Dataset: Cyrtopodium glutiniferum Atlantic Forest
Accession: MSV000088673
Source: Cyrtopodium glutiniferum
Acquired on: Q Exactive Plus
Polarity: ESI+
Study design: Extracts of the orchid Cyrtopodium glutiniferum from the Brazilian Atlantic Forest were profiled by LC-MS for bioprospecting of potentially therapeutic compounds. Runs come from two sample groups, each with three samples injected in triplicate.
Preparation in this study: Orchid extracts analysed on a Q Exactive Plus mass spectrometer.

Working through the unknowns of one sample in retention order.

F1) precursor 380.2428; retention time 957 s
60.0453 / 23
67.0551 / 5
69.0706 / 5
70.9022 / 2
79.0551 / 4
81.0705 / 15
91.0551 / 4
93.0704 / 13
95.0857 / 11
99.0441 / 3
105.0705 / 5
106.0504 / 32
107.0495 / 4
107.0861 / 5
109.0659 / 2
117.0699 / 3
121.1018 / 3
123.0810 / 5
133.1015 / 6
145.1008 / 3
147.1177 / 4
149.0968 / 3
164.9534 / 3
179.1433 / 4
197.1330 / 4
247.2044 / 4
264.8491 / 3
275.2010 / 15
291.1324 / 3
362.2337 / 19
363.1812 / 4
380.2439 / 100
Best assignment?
Ion formula probably C21H34NO5+.
Peak assignments: 380.2439 precursor; 362.2337 C21H32NO4+ loss of H2O; 275.2010 C18H27O2+; 197.1330 C15H17+; 179.1433 C12H19O+; 149.0968 C10H13O+; 147.1177 C11H15+; 133.1015 C10H13+; 123.0810 C8H11O+; 121.1018 C9H13+; 117.0699 C9H9+; 109.0659 C7H9O+; 107.0861 C8H11+; 107.0495 C7H7O+; 106.0504 C3H8NO3+; 105.0705 C8H9+; 99.0441 C5H7O2+; 95.0857 C7H11+; 93.0704 C7H9+; 91.0551 C7H7+; 81.0705 C6H9+; 79.0551 C6H7+; 69.0706 C5H9+; 67.0551 C5H7+; 60.0453 C2H6NO+

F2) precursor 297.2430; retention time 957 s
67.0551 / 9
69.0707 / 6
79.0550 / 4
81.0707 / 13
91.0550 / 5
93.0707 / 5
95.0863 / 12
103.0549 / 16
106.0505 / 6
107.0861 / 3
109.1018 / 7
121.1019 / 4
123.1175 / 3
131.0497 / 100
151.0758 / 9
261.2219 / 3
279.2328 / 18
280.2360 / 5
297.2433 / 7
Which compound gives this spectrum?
Ion formula C18H33O3+; adduct and structure open.

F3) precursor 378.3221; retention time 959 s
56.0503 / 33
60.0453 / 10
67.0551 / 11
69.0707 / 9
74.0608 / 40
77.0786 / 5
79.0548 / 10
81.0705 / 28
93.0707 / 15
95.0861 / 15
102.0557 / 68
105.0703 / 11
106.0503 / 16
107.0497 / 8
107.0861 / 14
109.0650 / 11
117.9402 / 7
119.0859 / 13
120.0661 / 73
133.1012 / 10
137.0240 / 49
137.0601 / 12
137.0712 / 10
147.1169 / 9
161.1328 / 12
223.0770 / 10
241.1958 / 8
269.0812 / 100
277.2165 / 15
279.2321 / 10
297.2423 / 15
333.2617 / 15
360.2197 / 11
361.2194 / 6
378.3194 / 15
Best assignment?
Ion formula probably C20H44NO5+. This ion alone may not settle the call.
Peak assignments: 378.3194 precursor; 161.1328 C12H17+; 147.1169 C11H15+; 137.0601 C8H9O2+; 133.1012 C10H13+; 120.0661 C4H10NO3+; 119.0859 C9H11+; 109.0650 C7H9O+; 107.0861 C8H11+; 107.0497 C7H7O+; 106.0503 C3H8NO3+; 105.0703 C8H9+; 102.0557 C4H8NO2+; 95.0861 C7H11+; 93.0707 C7H9+; 81.0705 C6H9+; 79.0548 C6H7+; 74.0608 C3H8NO+; 69.0707 C5H9+; 67.0551 C5H7+; 60.0453 C2H6NO+; 56.0503 C3H6N+

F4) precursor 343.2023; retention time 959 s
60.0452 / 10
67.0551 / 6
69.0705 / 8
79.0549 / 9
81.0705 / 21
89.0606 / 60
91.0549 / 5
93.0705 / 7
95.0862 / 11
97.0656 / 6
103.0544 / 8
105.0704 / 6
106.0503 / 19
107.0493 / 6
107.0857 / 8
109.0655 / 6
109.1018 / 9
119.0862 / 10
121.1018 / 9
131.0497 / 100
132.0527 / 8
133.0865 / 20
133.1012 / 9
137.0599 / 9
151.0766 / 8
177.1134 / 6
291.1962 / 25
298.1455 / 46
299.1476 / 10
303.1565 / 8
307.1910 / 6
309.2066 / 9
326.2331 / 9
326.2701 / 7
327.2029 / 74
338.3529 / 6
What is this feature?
Mass differences fit C2H7N to 298.1455. Small ions: 151.0766 C9H11O2+, 133.0865 C6H13O3+, 121.1018 C9H13+, 119.0862 C9H11+, 109.1018 C8H13+, 109.0655 C7H9O+, 107.0857 C8H11+, 107.0493 C7H7O+, 106.0503 C3H8NO3+, 105.0704 C8H9+, 103.0544 C8H7+, 97.0656 C6H9O+, 95.0862 C7H11+, 93.0705 C7H9+, 91.0549 C7H7+, 89.0606 C4H9O2+, 81.0705 C6H9+, 79.0549 C6H7+, 69.0705 C5H9+, 60.0452 C2H6NO+. Commonly read as 133.0865 (polyethylene glycol unit), 89.0606 (polyethylene glycol unit), though other structures fit.

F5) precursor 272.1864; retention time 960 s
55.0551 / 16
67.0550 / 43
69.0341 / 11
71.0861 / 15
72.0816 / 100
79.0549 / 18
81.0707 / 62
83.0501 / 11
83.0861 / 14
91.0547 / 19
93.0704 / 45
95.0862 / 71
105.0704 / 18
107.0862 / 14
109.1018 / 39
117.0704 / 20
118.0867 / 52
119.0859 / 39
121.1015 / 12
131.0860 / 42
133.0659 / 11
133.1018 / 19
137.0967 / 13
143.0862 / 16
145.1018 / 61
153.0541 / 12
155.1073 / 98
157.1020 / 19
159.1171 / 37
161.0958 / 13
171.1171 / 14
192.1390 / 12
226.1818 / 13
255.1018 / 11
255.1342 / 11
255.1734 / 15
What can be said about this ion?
Ion C14H26NO4+, likely [M+H]+ of C14H25NO4; structure open. Likely class: Carboxylic acids and derivatives.
Peak assignments: 226.1818 C13H24NO2+ loss of CH2O2; 192.1390 C12H18NO+ loss of C2H8O3; 171.1171 C13H15+; 159.1171 C12H15+; 157.1020 C12H13+; 155.1073 C9H15O2+; 145.1018 C11H13+; 143.0862 C11H11+; 137.0967 C9H13O+; 133.1018 C10H13+; 133.0659 C9H9O+; 131.0860 C10H11+; 121.1015 C9H13+; 119.0859 C9H11+; 118.0867 C5H12NO2+; 117.0704 C9H9+; 109.1018 C8H13+; 107.0862 C8H11+; 105.0704 C8H9+; 95.0862 C7H11+; 93.0704 C7H9+; 91.0547 C7H7+; 83.0861 C6H11+; 83.0501 C5H7O+; 81.0707 C6H9+; 79.0549 C6H7+; 72.0816 C4H10N+; 71.0861 C5H11+; 69.0341 C4H5O+; 67.0550 C5H7+; 55.0551 C4H7+

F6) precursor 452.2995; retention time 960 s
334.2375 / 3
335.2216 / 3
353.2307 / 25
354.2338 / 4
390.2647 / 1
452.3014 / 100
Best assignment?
Ion C23H43NNaO6+, likely [M+Na]+ of C23H43NO6; structure open.

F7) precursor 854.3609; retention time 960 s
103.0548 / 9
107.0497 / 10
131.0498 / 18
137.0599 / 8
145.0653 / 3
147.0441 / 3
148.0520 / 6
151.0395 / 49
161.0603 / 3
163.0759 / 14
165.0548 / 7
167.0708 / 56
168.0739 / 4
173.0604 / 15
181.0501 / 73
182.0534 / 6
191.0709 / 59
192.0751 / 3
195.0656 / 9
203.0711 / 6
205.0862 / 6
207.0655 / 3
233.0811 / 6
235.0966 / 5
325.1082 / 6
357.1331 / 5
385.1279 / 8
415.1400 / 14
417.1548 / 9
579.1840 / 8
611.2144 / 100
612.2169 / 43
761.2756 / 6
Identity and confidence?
Ion C44H56NO16+, likely [M+NH4]+ of C44H52O16; structure open. Likely class: Furanoid lignans.
Peak assignments: 611.2144 C32H35O12+; 415.1400 C22H23O8+; 325.1082 C19H17O5+; 205.0862 C12H13O3+; 203.0711 C12H11O3+; 195.0656 C10H11O4+; 191.0709 C11H11O3+; 181.0501 C9H9O4+; 173.0604 C11H9O2+; 167.0708 C9H11O3+; 165.0548 C9H9O3+; 163.0759 C10H11O2+; 151.0395 C8H7O3+; 137.0599 C8H9O2+; 131.0498 C9H7O+; 107.0497 C7H7O+; 103.0548 C8H7+

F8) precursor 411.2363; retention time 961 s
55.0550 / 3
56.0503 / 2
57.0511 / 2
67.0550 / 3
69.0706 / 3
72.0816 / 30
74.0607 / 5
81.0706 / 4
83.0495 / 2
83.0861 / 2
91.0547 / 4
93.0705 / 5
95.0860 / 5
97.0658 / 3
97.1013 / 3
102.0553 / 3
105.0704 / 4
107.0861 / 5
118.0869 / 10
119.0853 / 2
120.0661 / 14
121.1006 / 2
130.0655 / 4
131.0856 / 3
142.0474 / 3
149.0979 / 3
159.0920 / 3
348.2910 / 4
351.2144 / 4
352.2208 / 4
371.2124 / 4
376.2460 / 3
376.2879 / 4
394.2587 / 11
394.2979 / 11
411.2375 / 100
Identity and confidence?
Small ions: 130.0655 C9H8N+, 120.0661 C4H10NO3+, 118.0869 C5H12NO2+, 107.0861 C8H11+, 105.0704 C8H9+, 102.0553 C4H8NO2+, 97.1013 C7H13+, 97.0658 C6H9O+, 95.0860 C7H11+, 93.0705 C7H9+, 91.0547 C7H7+, 83.0861 C6H11+, 83.0495 C5H7O+, 81.0706 C6H9+, 74.0607 C3H8NO+, 72.0816 C4H10N+, 69.0706 C5H9+, 67.0550 C5H7+.

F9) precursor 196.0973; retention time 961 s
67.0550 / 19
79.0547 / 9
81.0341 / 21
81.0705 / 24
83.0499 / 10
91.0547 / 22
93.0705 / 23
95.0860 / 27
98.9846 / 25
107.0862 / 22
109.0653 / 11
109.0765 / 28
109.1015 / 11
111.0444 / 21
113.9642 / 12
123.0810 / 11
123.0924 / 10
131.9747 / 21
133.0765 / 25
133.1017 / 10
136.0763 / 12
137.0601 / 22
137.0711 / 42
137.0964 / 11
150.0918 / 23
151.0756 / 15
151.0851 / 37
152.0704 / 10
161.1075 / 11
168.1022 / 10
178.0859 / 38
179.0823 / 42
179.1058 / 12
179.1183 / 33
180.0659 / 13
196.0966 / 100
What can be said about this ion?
Ion formula probably C10H14NO3+. The call may need more than this one scan.
Peak assignments: 196.0966 precursor; 180.0659 C9H10NO3+ loss of CH4; 168.1022 C9H14NO2+ loss of CO; 151.0756 C9H11O2+ loss of CH3NO; 150.0918 C9H12NO+ loss of CH2O2; 137.0964 C9H13O+ loss of CHNO2; 137.0601 C8H9O2+ loss of C2H5NO; 136.0763 C8H10NO+ loss of C2H4O2; 123.0810 C8H11O+ loss of C2H3NO2; 111.0444 C6H7O2+ loss of C4H7NO; 109.1015 C8H13+ loss of C2HNO3; 109.0653 C7H9O+ loss of C3H5NO2; 107.0862 C8H11+ loss of C2H3NO3; 95.0860 C7H11+; 93.0705 C7H9+; 91.0547 C7H7+; 83.0499 C5H7O+; 81.0705 C6H9+; 81.0341 C5H5O+; 79.0547 C6H7+; 67.0550 C5H7+

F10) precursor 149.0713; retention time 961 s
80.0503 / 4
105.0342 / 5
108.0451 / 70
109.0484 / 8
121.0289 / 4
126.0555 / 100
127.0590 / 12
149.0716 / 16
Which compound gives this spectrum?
Ion formula probably C8H9N2O+. Much of the strong signal is not assigned to this ion.

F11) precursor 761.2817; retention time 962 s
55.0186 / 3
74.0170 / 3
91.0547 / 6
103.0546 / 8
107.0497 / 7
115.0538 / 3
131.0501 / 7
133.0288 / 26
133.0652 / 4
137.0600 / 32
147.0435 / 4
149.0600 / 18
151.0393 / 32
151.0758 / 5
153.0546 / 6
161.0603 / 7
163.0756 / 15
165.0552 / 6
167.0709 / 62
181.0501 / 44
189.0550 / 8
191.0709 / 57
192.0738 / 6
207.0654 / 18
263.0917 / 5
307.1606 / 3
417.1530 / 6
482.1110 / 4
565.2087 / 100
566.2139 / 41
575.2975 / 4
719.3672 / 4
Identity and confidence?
Ion formula probably C41H45O14+.
Peak assignments: 565.2087 C31H33O10+; 207.0654 C11H11O4+; 191.0709 C11H11O3+; 189.0550 C11H9O3+; 181.0501 C9H9O4+; 167.0709 C9H11O3+; 165.0552 C9H9O3+; 163.0756 C10H11O2+; 161.0603 C10H9O2+; 153.0546 C8H9O3+; 151.0758 C9H11O2+; 151.0393 C8H7O3+; 149.0600 C9H9O2+; 137.0600 C8H9O2+; 133.0288 C8H5O2+; 131.0501 C9H7O+; 107.0497 C7H7O+; 103.0546 C8H7+; 91.0547 C7H7+

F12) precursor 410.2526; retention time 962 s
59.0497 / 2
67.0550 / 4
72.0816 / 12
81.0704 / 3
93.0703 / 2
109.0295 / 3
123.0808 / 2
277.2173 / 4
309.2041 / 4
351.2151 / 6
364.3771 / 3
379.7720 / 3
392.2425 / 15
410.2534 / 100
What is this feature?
Ion formula probably C20H37NNaO6+. A better scan would help confirm this.
Peak assignments: 410.2534 precursor; 392.2425 C20H35NNaO5+ loss of H2O; 351.2151 C18H32NaO5+ loss of C2H5NO; 277.2173 C18H29O2+; 123.0808 C8H11O+; 109.0295 C6H5O2+; 93.0703 C7H9+; 81.0704 C6H9+; 72.0816 C4H10N+; 67.0550 C5H7+; 59.0497 C3H7O+

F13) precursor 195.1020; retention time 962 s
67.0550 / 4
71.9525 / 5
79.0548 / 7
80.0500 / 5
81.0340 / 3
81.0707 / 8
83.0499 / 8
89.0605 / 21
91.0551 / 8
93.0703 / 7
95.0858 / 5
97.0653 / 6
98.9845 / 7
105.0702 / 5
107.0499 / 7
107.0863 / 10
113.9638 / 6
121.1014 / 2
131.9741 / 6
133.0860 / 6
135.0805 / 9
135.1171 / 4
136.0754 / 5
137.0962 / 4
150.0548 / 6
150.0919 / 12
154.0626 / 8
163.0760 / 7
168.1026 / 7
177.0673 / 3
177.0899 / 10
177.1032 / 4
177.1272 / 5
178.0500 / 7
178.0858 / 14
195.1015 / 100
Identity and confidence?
Ion C11H15O3+, likely [M+H]+ of C11H14O3; structure open.
Peak assignments: 195.1015 precursor; 163.0760 C10H11O2+ loss of CH4O; 154.0626 C8H10O3+•; 137.0962 C9H13O+ loss of C2H2O2; 135.0805 C9H11O+ loss of C2H4O2; 121.1014 C9H13+ loss of C2H2O3; 107.0863 C8H11+ loss of C3H4O3; 107.0499 C7H7O+ loss of C4H8O2; 105.0702 C8H9+ loss of C3H6O3; 97.0653 C6H9O+ loss of C5H6O2; 95.0858 C7H11+; 93.0703 C7H9+; 91.0551 C7H7+; 83.0499 C5H7O+; 81.0707 C6H9+; 81.0340 C5H5O+; 79.0548 C6H7+; 67.0550 C5H7+

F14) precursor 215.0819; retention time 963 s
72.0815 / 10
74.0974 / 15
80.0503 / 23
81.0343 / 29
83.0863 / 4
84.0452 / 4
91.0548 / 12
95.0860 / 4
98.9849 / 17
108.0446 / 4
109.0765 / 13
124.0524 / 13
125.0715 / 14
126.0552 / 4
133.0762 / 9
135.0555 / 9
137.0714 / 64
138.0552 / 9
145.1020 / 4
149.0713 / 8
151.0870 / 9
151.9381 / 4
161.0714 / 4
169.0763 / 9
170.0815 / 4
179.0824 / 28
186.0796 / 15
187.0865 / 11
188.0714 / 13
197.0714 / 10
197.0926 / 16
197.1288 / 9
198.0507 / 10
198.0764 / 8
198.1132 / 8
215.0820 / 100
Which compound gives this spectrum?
Ion formula C12H11N2O2+; adduct and structure open.

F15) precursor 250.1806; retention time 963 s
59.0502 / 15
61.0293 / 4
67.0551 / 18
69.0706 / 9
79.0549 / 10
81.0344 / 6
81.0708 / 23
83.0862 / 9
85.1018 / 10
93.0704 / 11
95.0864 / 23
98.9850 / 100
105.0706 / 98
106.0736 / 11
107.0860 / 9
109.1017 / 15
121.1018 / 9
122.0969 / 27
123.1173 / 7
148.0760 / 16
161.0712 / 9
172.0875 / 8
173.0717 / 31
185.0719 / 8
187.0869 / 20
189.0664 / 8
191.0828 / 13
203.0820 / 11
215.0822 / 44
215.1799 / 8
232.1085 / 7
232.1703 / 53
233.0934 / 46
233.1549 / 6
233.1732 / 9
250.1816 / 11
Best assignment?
Ion C15H24NO2+, likely [M+H]+ of C15H23NO2; structure open.
Peak assignments: 250.1816 precursor; 233.1549 C15H21O2+ loss of NH3; 232.1703 C15H22NO+ loss of H2O; 148.0760 C9H10NO+; 123.1173 C9H15+; 122.0969 C8H12N+; 121.1018 C9H13+; 109.1017 C8H13+; 107.0860 C8H11+; 105.0706 C8H9+; 95.0864 C7H11+; 93.0704 C7H9+; 85.1018 C6H13+; 83.0862 C6H11+; 81.0708 C6H9+; 81.0344 C5H5O+; 79.0549 C6H7+; 69.0706 C5H9+; 67.0551 C5H7+; 61.0293 C2H5O2+; 59.0502 C3H7O+

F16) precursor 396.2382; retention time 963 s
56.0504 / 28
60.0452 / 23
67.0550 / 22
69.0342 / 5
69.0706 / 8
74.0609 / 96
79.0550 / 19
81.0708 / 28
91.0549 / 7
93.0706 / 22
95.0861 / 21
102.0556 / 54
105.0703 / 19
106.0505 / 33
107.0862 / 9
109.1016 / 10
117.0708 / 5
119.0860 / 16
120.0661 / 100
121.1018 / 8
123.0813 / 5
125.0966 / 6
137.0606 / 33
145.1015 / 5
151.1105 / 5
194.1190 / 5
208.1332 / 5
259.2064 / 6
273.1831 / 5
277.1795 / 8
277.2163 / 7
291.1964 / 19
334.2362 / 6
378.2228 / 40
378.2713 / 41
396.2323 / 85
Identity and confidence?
Small ions: 145.1015 C11H13+, 137.0606 C8H9O2+, 125.0966 C8H13O+, 121.1018 C9H13+, 120.0661 C4H10NO3+, 119.0860 C9H11+, 109.1016 C8H13+, 107.0862 C8H11+, 106.0505 C3H8NO3+, 105.0703 C8H9+, 102.0556 C4H8NO2+, 95.0861 C7H11+, 93.0706 C7H9+, 91.0549 C7H7+, 79.0550 C6H7+, 74.0609 C3H8NO+, 69.0706 C5H9+, 67.0550 C5H7+, 60.0452 C2H6NO+. Candidate ion formulas, none certain: C21H34NO6+ 0.30.
